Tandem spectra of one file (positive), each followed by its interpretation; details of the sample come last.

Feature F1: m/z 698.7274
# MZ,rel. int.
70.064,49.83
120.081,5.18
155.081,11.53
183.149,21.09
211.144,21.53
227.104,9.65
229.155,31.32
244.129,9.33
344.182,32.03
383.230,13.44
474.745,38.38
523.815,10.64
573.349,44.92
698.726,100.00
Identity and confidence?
Small ions: 155.081 C7H11N2O2+, 120.081 C8H10N+, 70.064 C4H8N+. Retention 480 s.

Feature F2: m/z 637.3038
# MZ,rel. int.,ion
83.048,7.20,C5H7O+
133.101,2.86,
147.116,26.90,C11H15+
163.015,6.06,C5H8O4P+
175.016,2.65,
189.164,3.90,C14H21+
239.047,15.28,C11H12O4P+
260.992,4.19,C5H11O8P2+
295.109,5.11,C15H20O4P+
337.023,92.63,C11H15O8P2+
393.086,68.02,C15H23O8P2+
413.054,1.53,
469.118,12.08,
525.180,24.63,C25H35O8P2+
581.243,32.37,
637.305,100.00,C33H51O8P2+ precursor
Annotation?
Tentatively CC(C)(C)c1ccc(OP2(=O)OCC3(CO2)COP(=O)(Oc2ccc(C(C)(C)C)cc2C(C)(C)C)OC3)c(C(C)(C)C)c1 (C33H50O8P2, [M+H]+). Confidence 0.63. Retention 949 s.
Candidates for C33H50O8P2 [M+H]+, with the chance of each: CC(C)(C)c1ccc(OP2(=O)OCC3(CO2)COP(=O)(Oc2ccc(C(C)(C)C)cc2C(C)(C)C)OC3)c(C(C)(C)C)c1 (0.63); none of these (0.37)

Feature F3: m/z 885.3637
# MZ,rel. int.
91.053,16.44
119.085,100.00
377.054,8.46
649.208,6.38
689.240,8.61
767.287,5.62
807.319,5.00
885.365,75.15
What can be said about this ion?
Small ions: 119.085 C9H11+, 91.053 C7H7+. Retention 1080 s.

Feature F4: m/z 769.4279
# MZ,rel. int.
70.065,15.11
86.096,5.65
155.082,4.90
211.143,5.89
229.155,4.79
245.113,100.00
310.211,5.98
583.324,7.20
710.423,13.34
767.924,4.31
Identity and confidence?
Small ions: 86.096 C5H12N+, 70.065 C4H8N+. Retention 488 s.

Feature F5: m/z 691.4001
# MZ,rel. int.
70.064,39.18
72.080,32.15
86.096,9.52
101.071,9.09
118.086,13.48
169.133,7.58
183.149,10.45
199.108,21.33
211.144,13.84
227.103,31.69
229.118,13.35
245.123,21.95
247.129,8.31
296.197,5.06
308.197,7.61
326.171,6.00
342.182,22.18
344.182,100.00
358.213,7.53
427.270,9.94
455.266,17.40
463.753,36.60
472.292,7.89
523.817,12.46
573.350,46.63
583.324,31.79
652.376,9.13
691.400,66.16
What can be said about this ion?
Small ions: 169.133 C9H17N2O+, 118.086 C5H12NO2+, 101.071 C4H9N2O+, 86.096 C5H12N+, 72.080 C4H10N+, 70.064 C4H8N+. Retention 477 s.

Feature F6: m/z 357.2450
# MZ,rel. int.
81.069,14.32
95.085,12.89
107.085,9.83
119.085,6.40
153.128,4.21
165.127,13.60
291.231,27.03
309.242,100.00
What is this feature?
Mass differences fit CH4S to 309.242. Tentative formulas, best first: C20H37O3S+ 0.87. Under C20H37O3S+: peaks explained: 309.242 C19H33O3+, 291.231 C19H31O2+, 165.127 C11H17O+, 153.128 C10H17O+, 119.085 C9H11+, 107.085 C8H11+, 95.085 C7H11+, 81.069 C6H9+. Retention 814 s.

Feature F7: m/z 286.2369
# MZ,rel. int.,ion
71.085,3.42,
86.096,96.34,C5H12N+
132.102,100.00,C6H14NO2+
155.143,10.53,C10H19O+
286.238,6.27,C16H32NO3+ precursor
What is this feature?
Tentatively 2-(decanoylamino)hexanoic acid, CCCCCCCCCC(=O)NC(CCCC)C(=O)O or a related isomer (C16H31NO3, [M+H]+). Confidence 0.51. Retention 674 s.
Candidates for C16H31NO3 [M+H]+, with the chance of each: Leu-C10:0, CCCCCCCCCC(=O)NC(CC(C)C)C(=O)O (0.30); 2-(decanoylamino)hexanoic acid, CCCCCCCCCC(=O)NC(CCCC)C(=O)O (0.04); 2-(decanoylamino)-3-methylpentanoic acid, CCCCCCCCCC(=O)NC(C(=O)O)C(C)CC (in silico) (0.03); none of these (0.63)

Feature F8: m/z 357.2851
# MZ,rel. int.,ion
70.064,18.38,C4H8N+
71.068,0.96,
72.080,2.56,C4H10N+
85.101,2.31,C6H13+
95.085,4.29,C7H11+
112.086,12.50,C5H10N3+
116.070,24.32,C5H10NO2+
130.097,6.90,C5H12N3O+
158.092,23.08,C6H12N3O2+
175.118,15.48,C6H15N4O2+
200.200,2.22,C12H26NO+
298.238,5.97,
357.285,100.00,C18H37N4O3+ precursor
Identity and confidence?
Tentatively Arg-C12:0, CCCCCCCCCCCC(=O)NC(CCCNC(=N)N)C(=O)O or a related isomer (C18H36N4O3, [M+H]+). Class: Carboxylic acids and derivatives. Confidence 0.68. Retention 537 s.
Candidates for C18H36N4O3 [M+H]+, with the chance of each: Arg-C12:0, CCCCCCCCCCCC(=O)NC(CCCNC(=N)N)C(=O)O (0.68); none of these (0.32)

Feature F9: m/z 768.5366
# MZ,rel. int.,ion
376.259,45.58,C21H34N3O3+
393.285,17.18,C21H37N4O3+
398.241,100.00,
404.239,2.04,
582.857,4.13,
What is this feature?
Ion formula probably C42H70N7O6+. This ion alone may not settle the call. Confidence 0.63. Retention 575 s.

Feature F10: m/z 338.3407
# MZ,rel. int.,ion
69.069,5.94,C5H9+
71.085,2.14,C5H11+
81.069,5.87,C6H9+
83.085,14.21,C6H11+
86.059,2.76,C4H8NO+
93.069,4.99,C7H9+
95.084,7.52,C7H11+
97.100,11.49,C7H13+
100.075,6.55,C5H10NO+
107.085,4.57,C8H11+
109.100,4.92,C8H13+
111.116,5.44,C8H15+
114.091,5.51,C6H12NO+
121.100,5.00,C9H13+
125.095,2.87,C8H13O+
128.106,3.34,C7H14NO+
135.116,4.64,C10H15+
139.111,1.78,C9H15O+
142.122,2.51,C8H16NO+
149.132,3.21,C11H17+
156.138,2.01,C9H18NO+
163.148,1.95,C12H19+
212.200,2.05,C13H26NO+
226.215,2.08,C14H28NO+
254.247,1.74,C16H32NO+
303.303,7.98,C22H39+
321.314,20.02,C22H41O+
338.340,100.00,C22H44NO+ precursor
Which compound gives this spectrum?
Tentatively the lipid FA 22:1 amide (C22H43NO, [M+H]+). Confidence 0.50. Retention 1071 s.

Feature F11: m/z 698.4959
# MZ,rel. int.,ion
81.069,5.71,C6H9+
85.100,5.41,C6H13+
95.085,5.11,C7H11+
119.085,100.00,C9H11+
135.080,16.74,C9H11O+
413.327,22.30,C27H43NO2+•
547.399,27.61,C33H55O6+
681.472,20.02,C42H65O7+
Annotation?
Ion formula probably C42H68NO7+. Confidence 0.64. Retention 1201 s.

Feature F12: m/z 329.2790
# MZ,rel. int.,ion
81.069,1.46,
84.080,93.36,C5H10N+
95.085,5.62,C7H11+
130.086,33.69,C6H12NO2+
147.113,14.20,C6H15N2O2+
329.280,100.00,C18H37N2O3+ precursor
Best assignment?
C18H37N2O3+; most likely C18H36N2O3 as [M+H]+. No structure assigned. Confidence 0.97. Retention 526 s.
Candidates for C18H36N2O3 [M+H]+, with the chance of each: Lys-C12:0, CCCCCCCCCCCC(=O)NC(CCCCN)C(=O)O (0.20); none of these (0.80)

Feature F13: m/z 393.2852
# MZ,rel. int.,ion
209.128,7.31,C11H17N2O2+
292.202,13.16,C16H26N3O2+
302.187,18.25,C19H26O3+•
376.260,100.00,C21H34N3O3+
Which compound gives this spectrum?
Tentatively CC(C)(C)C(=O)Nc1cc(NC(=O)C(C)(C)C)cc(NC(=O)C(C)(C)C)c1 (C21H33N3O3, [M+NH4]+). Class: Benzene and substituted derivatives. Confidence 0.65. Retention 570 s.
Candidates for C21H33N3O3 [M+NH4]+, with the chance of each: CC(C)(C)C(=O)Nc1cc(NC(=O)C(C)(C)C)cc(NC(=O)C(C)(C)C)c1 (0.65); N-[3,5-bis(2-methylbutanoylamino)phenyl]-2-methylbutanamide, CCC(C)C(=O)Nc1cc(NC(=O)C(C)CC)cc(NC(=O)C(C)CC)c1 (0.05); none of these (0.30)

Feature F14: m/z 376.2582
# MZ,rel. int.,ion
125.071,3.38,C6H9N2O+
191.118,1.60,C11H15N2O+
209.129,17.08,C11H17N2O2+
210.132,2.24,
218.129,8.06,
275.175,9.58,C16H23N2O2+
292.202,19.53,C18H28O3+•
302.187,15.94,C19H26O3+•
343.226,0.64,
358.249,0.83,
376.260,100.00,C21H34N3O3+ precursor
Best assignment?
Tentatively CC(C)(C)C(=O)Nc1cc(NC(=O)C(C)(C)C)cc(NC(=O)C(C)(C)C)c1 (C21H33N3O3, [M+H]+). Confidence 0.69. Retention 569 s.
Candidates for C21H33N3O3 [M+H]+, with the chance of each: CC(C)(C)C(=O)Nc1cc(NC(=O)C(C)(C)C)cc(NC(=O)C(C)(C)C)c1 (0.69); none of these (0.31)

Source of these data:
Sample origin: Burkholderia multivorans
Acquired on: impact II
Run details: medium: LB; time: 48 h; treatment: untreated control; extract: solid-phase extraction; strain: ATCC17616
Dataset: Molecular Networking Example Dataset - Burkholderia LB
Tags: Burkholderia, ornibactin
Repository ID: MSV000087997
